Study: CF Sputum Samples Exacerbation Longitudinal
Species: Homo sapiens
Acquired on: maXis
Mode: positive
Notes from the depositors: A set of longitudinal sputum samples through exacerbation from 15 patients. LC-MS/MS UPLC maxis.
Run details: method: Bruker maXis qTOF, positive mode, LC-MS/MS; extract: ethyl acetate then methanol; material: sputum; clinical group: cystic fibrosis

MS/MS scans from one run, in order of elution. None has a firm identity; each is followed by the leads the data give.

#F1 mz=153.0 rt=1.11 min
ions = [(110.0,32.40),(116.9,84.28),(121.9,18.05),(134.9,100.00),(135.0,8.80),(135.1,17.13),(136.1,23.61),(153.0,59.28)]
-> Likely inorganic or metal-containing ion. (p = 0.80)

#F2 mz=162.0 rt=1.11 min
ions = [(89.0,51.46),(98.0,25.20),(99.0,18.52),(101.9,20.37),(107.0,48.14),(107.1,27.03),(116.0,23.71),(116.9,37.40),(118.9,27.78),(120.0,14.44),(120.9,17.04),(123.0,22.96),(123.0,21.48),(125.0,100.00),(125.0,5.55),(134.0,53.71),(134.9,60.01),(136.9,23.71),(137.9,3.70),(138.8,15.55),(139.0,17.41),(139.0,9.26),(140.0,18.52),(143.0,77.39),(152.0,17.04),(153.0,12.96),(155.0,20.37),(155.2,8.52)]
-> Likely inorganic or metal-containing ion. (p = 0.80)

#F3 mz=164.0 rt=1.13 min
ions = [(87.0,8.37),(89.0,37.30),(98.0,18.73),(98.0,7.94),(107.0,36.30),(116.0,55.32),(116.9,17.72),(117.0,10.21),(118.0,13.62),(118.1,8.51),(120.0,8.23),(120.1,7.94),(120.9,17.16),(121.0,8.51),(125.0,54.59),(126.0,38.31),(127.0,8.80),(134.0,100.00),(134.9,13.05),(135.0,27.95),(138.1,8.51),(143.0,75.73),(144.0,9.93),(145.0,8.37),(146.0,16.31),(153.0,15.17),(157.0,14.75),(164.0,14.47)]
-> Likely inorganic or metal-containing ion. (p = 0.80)

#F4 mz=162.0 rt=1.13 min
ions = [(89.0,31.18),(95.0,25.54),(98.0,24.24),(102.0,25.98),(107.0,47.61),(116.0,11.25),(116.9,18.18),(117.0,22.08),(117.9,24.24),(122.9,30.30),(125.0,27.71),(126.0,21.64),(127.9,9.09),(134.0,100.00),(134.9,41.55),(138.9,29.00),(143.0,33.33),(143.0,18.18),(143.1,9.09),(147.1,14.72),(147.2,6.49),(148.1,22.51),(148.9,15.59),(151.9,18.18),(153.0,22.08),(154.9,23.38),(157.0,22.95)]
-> Likely inorganic or metal-containing ion. (p = 0.65)

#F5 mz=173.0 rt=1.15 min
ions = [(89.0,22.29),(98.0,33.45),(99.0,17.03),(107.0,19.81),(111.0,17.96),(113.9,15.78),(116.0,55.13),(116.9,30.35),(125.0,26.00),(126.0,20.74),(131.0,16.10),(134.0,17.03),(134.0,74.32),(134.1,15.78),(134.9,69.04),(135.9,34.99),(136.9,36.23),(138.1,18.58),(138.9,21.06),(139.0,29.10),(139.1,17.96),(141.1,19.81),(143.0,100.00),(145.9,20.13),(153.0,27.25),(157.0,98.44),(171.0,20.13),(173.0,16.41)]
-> Likely inorganic or metal-containing ion. (p = 0.65)

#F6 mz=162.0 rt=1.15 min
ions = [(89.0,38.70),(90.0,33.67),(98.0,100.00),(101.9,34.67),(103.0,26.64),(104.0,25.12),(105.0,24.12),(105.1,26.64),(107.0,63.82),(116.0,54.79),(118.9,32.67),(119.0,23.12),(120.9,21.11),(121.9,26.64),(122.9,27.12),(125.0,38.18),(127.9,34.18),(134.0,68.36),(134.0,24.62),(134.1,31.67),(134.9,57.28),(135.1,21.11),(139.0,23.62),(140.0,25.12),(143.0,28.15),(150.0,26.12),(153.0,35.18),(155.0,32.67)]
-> Likely inorganic or metal-containing ion. A better scan would help confirm this. (p = 0.77)

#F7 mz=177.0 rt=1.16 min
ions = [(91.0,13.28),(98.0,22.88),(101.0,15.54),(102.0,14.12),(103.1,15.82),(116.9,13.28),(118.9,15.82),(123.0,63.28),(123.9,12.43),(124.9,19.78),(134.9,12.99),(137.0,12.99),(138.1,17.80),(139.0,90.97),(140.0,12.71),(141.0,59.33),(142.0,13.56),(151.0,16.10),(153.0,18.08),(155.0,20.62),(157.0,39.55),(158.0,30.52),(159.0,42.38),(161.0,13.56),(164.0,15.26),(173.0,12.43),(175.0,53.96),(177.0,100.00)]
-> Likely inorganic or metal-containing ion. (p = 0.65)

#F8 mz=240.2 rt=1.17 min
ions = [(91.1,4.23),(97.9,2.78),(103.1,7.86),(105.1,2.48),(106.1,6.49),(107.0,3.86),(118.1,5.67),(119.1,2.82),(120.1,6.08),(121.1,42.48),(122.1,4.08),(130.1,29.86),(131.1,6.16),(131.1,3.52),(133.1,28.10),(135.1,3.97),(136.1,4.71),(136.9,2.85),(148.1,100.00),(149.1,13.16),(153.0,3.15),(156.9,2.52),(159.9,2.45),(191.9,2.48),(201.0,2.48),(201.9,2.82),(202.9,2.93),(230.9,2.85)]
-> Tentatively Salbutamol, CC(C)(C)NCC(O)c1ccc(O)c(CO)c1 (C13H21NO3, [M+H]+).
